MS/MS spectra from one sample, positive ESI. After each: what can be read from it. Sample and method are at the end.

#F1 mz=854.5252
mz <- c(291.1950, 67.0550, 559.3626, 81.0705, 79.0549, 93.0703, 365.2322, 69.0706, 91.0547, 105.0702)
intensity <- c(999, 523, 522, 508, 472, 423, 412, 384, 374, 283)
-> By mass alone: 105.0702 C8H9+, 93.0703 C7H9+, 91.0547 C7H7+, 81.0705 C6H9+, 79.0549 C6H7+. Commonly read as 91.0547 (benzyl or tropylium), though other structures fit. Collision energy 27.5.

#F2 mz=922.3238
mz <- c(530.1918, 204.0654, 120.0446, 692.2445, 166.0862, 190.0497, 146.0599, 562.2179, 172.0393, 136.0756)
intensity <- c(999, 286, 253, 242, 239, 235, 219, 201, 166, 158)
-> By mass alone: 136.0756 C8H10NO+. Commonly read as 136.0756 (tyrosine immonium), though other structures fit. Collision energy 27.5.

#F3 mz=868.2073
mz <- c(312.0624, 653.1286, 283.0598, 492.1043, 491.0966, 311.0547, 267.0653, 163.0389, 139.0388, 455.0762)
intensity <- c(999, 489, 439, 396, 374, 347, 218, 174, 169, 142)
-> By mass alone: 139.0388 C7H7O3+. Collision energy 27.5.

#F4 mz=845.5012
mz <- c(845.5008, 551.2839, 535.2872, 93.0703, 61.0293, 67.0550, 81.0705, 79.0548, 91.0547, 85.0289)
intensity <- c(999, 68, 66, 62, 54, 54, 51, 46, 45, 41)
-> By mass alone: 93.0703 C7H9+, 91.0547 C7H7+, 85.0289 C4H5O2+, 81.0705 C6H9+, 79.0548 C6H7+. Commonly read as 91.0547 (benzyl or tropylium), though other structures fit. Collision energy 27.5.

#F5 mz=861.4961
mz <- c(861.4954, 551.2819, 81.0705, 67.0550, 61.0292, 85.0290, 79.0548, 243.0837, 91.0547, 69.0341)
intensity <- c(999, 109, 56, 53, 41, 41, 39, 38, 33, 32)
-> By mass alone: 91.0547 C7H7+, 85.0290 C4H5O2+, 81.0705 C6H9+, 79.0548 C6H7+, 69.0341 C4H5O+. Commonly read as 91.0547 (benzyl or tropylium), though other structures fit. Collision energy 27.5.

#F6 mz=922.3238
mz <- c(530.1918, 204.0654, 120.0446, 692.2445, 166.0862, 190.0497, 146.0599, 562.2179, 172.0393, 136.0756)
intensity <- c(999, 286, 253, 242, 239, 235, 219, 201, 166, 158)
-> By mass alone: 136.0756 C8H10NO+. Commonly read as 136.0756 (tyrosine immonium), though other structures fit. Collision energy 27.5.

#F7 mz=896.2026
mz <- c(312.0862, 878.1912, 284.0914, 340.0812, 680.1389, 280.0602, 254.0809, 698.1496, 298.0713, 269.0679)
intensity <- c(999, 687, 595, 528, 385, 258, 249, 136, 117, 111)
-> No confident match or formula. Collision energy 27.5.

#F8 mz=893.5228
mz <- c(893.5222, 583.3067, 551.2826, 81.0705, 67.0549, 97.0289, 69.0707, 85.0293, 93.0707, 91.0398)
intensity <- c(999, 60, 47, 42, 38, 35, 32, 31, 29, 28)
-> C46H78NaO15+; most likely C46H78O15 as [M+Na]+. No structure assigned. (p = 0.76). Collision energy 27.5.
Peaks:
  67.0549 C5H7+
  69.0707 C5H9+
  81.0705 C6H9+
  85.0293 C4H5O2+
  91.0398 C3H7O3+
  93.0707 C7H9+
  97.0289 C5H5O2+
  551.2826 C27H44NaO10+
  893.5222 precursor

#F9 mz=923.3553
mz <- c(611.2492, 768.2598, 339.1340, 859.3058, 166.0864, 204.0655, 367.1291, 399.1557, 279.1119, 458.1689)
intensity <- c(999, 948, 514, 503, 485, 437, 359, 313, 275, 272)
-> No annotation. Collision energy 27.5.

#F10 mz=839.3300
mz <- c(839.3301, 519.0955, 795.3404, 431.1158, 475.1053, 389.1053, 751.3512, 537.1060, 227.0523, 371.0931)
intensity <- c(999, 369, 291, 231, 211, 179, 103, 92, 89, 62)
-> C38H56NaO19+; most likely C38H56O19 as [M+Na]+. No structure assigned. (p = 0.78). Collision energy 27.5.
Peaks:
  227.0523 C8H12NaO6+
  371.0931 C23H15O5+
  389.1053 C14H22NaO11+
  431.1158 C16H24NaO12+
  475.1053 C17H24NaO14+
  519.0955 C18H24NaO16+
  537.1060 C18H26NaO17+
  751.3512 C36H56NaO15+
  795.3404 C37H56NaO17+
  839.3301 precursor

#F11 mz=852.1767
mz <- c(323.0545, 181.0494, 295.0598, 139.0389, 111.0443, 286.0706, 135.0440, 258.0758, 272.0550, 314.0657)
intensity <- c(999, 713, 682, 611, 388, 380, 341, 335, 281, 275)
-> By mass alone: 139.0389 C7H7O3+, 111.0443 C6H7O2+. Collision energy 27.5.

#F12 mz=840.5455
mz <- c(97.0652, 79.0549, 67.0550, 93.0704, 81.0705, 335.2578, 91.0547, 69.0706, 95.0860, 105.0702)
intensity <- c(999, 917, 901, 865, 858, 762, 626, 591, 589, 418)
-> By mass alone: 105.0702 C8H9+, 97.0652 C6H9O+, 95.0860 C7H11+, 93.0704 C7H9+, 91.0547 C7H7+, 81.0705 C6H9+. Commonly read as 91.0547 (benzyl or tropylium), though other structures fit. Collision energy 27.5.

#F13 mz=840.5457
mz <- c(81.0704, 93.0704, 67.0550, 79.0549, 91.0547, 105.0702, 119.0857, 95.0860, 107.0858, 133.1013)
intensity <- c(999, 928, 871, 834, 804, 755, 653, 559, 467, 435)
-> By mass alone: 133.1013 C10H13+, 119.0857 C9H11+, 107.0858 C8H11+, 105.0702 C8H9+, 95.0860 C7H11+, 93.0704 C7H9+, 91.0547 C7H7+, 81.0704 C6H9+, 79.0549 C6H7+. Commonly read as 91.0547 (benzyl or tropylium), though other structures fit. Collision energy 27.5.

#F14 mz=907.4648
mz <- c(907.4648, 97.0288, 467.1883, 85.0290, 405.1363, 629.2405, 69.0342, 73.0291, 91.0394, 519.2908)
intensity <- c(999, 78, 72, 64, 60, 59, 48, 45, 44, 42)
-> C45H72NaO17+; most likely C45H72O17 as [M+Na]+. No structure assigned. (p = 0.85). Collision energy 27.5.
Peaks:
  69.0342 C4H5O+
  73.0291 C3H5O2+
  85.0290 C4H5O2+
  91.0394 C3H7O3+
  97.0288 C5H5O2+
  405.1363 C15H26NaO11+
  467.1883 C21H32NaO10+
  629.2405 C27H42NaO15+
  907.4648 precursor

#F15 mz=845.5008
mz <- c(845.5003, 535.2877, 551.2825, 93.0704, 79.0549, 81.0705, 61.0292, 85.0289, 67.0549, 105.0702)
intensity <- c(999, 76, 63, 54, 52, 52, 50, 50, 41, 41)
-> By mass alone: 105.0702 C8H9+, 93.0704 C7H9+, 85.0289 C4H5O2+, 81.0705 C6H9+. Collision energy 27.5.

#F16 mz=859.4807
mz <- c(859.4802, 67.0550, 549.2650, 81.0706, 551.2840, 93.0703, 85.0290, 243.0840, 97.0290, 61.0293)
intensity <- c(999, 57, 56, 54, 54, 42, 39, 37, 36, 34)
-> Best ion formula, uncertain: C45H72NaO14+. (p = 0.65). Collision energy 27.5.
Peaks:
  61.0293 C2H5O2+
  67.0550 C5H7+
  81.0706 C6H9+
  85.0290 C4H5O2+
  93.0703 C7H9+
  97.0290 C5H5O2+
  243.0840 C9H16NaO6+
  859.4802 precursor

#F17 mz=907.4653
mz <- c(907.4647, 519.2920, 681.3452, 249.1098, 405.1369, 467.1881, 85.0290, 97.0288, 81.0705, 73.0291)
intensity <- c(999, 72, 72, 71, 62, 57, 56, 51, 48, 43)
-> C45H72NaO17+; most likely C45H72O17 as [M+Na]+. No structure assigned. (p = 0.85). Collision energy 27.5.
Peaks:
  73.0291 C3H5O2+
  81.0705 C6H9+
  85.0290 C4H5O2+
  97.0288 C5H5O2+
  249.1098 C12H18NaO4+
  405.1369 C15H26NaO11+
  467.1881 C21H32NaO10+
  519.2920 C27H44NaO8+
  681.3452 C33H54NaO13+
  907.4647 precursor

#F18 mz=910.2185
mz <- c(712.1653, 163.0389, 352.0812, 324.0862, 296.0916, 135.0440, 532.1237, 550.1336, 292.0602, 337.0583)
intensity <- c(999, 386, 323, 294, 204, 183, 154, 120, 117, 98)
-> Unknown. Collision energy 27.5.

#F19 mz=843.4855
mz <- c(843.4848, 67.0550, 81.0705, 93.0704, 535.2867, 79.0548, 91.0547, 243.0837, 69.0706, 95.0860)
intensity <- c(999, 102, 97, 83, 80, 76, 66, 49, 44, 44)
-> By mass alone: 95.0860 C7H11+, 93.0704 C7H9+, 91.0547 C7H7+, 81.0705 C6H9+, 79.0548 C6H7+. Commonly read as 91.0547 (benzyl or tropylium), though other structures fit. Collision energy 27.5.

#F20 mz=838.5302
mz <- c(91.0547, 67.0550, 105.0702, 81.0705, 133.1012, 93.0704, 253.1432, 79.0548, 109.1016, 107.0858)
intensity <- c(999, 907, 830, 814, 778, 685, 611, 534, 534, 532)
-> Best ion formula, uncertain: C45H76NO13+. (p = 0.56). Collision energy 27.5.
Peaks:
  67.0550 C5H7+
  79.0548 C6H7+
  81.0705 C6H9+
  91.0547 C7H7+
  93.0704 C7H9+
  105.0702 C8H9+
  107.0858 C8H11+
  109.1016 C8H13+
  133.1012 C10H13+
  253.1432 C14H21O4+

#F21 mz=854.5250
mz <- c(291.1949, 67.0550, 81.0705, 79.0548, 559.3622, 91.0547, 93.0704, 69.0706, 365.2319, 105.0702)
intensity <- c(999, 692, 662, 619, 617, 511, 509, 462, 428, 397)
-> By mass alone: 105.0702 C8H9+, 93.0704 C7H9+, 91.0547 C7H7+, 81.0705 C6H9+, 79.0548 C6H7+. Commonly read as 91.0547 (benzyl or tropylium), though other structures fit. Collision energy 27.5.

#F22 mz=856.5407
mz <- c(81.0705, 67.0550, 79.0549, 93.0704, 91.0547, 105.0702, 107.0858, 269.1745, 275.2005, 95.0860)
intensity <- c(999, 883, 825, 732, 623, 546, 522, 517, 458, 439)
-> By mass alone: 107.0858 C8H11+, 105.0702 C8H9+, 95.0860 C7H11+, 93.0704 C7H9+, 91.0547 C7H7+, 81.0705 C6H9+, 79.0549 C6H7+. Commonly read as 91.0547 (benzyl or tropylium), though other structures fit. Collision energy 27.5.

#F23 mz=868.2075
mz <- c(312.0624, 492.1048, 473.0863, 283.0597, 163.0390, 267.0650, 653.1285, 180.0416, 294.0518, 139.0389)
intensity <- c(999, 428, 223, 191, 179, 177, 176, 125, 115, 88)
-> By mass alone: 139.0389 C7H7O3+. Collision energy 27.5.

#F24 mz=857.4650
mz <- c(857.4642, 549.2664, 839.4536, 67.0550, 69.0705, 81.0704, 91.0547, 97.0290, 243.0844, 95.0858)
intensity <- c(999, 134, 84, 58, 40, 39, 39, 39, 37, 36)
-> By mass alone: 97.0290 C5H5O2+, 95.0858 C7H11+, 91.0547 C7H7+, 81.0704 C6H9+. Commonly read as 91.0547 (benzyl or tropylium), though other structures fit. Collision energy 27.5.

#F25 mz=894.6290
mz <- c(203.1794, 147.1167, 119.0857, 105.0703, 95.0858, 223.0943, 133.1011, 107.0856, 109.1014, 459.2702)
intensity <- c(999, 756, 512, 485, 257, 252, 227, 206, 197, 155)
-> Best ion formula, uncertain: C50H88NO12+. (p = 0.51). Collision energy 27.5.
Peaks:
  95.0858 C7H11+
  105.0703 C8H9+
  107.0856 C8H11+
  109.1014 C8H13+
  119.0857 C9H11+
  133.1011 C10H13+
  147.1167 C11H15+
  203.1794 C15H23+
  459.2702 C34H35O+

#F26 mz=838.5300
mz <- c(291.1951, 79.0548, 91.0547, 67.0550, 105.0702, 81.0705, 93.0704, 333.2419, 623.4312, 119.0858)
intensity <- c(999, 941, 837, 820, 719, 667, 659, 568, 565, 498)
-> Best ion formula, uncertain: C45H76NO13+. (p = 0.56). Collision energy 27.5.
Peaks:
  67.0550 C5H7+
  79.0548 C6H7+
  81.0705 C6H9+
  91.0547 C7H7+
  93.0704 C7H9+
  105.0702 C8H9+
  119.0858 C9H11+
  291.1951 C18H27O3+
  333.2419 C21H33O3+

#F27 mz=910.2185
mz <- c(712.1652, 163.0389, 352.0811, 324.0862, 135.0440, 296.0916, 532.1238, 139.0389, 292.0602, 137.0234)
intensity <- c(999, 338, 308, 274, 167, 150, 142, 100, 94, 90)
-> By mass alone: 139.0389 C7H7O3+. Collision energy 27.5.

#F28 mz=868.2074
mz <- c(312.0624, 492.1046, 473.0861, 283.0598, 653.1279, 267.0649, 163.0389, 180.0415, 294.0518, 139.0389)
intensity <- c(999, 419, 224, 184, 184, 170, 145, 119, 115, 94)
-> By mass alone: 139.0389 C7H7O3+. Collision energy 27.5.

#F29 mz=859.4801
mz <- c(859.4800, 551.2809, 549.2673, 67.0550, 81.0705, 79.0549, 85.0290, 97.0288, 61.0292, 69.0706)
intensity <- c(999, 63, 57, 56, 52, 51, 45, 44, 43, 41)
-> Best ion formula, uncertain: C45H72NaO14+. (p = 0.65). Collision energy 27.5.
Peaks:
  61.0292 C2H5O2+
  67.0550 C5H7+
  69.0706 C5H9+
  79.0549 C6H7+
  81.0705 C6H9+
  85.0290 C4H5O2+
  97.0288 C5H5O2+
  549.2673 C27H42NaO10+
  859.4800 precursor

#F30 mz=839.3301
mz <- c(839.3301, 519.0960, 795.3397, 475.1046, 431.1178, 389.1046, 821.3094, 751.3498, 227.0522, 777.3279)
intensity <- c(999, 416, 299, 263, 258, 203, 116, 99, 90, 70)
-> C38H56NaO19+; most likely C38H56O19 as [M+Na]+. No structure assigned. (p = 0.78). Collision energy 27.5.
Peaks:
  227.0522 C8H12NaO6+
  389.1046 C14H22NaO11+
  519.0960 C18H24NaO16+
  751.3498 C36H56NaO15+
  795.3397 C37H56NaO17+
  839.3301 precursor

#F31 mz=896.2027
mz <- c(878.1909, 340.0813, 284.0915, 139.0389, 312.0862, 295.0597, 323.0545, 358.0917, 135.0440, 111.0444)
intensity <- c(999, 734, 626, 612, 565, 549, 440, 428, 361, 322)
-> By mass alone: 139.0389 C7H7O3+, 111.0444 C6H7O2+. Collision energy 27.5.

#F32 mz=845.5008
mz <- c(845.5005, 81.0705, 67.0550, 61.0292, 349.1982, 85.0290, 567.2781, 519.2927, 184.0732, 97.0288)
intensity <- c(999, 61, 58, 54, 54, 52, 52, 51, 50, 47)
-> By mass alone: 97.0288 C5H5O2+, 85.0290 C4H5O2+. Collision energy 27.5.

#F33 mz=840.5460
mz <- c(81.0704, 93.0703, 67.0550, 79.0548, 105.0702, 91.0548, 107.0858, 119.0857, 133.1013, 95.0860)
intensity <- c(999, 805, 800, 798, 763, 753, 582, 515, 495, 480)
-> By mass alone: 133.1013 C10H13+, 119.0857 C9H11+, 107.0858 C8H11+, 105.0702 C8H9+, 95.0860 C7H11+, 93.0703 C7H9+, 91.0548 C7H7+, 81.0704 C6H9+, 79.0548 C6H7+. Commonly read as 91.0548 (benzyl or tropylium), though other structures fit. Collision energy 27.5.

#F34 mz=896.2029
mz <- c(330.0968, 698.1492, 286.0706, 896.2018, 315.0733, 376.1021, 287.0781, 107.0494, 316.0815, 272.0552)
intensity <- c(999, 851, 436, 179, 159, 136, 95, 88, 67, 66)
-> By mass alone: 107.0494 C7H7O+. Collision energy 27.5.
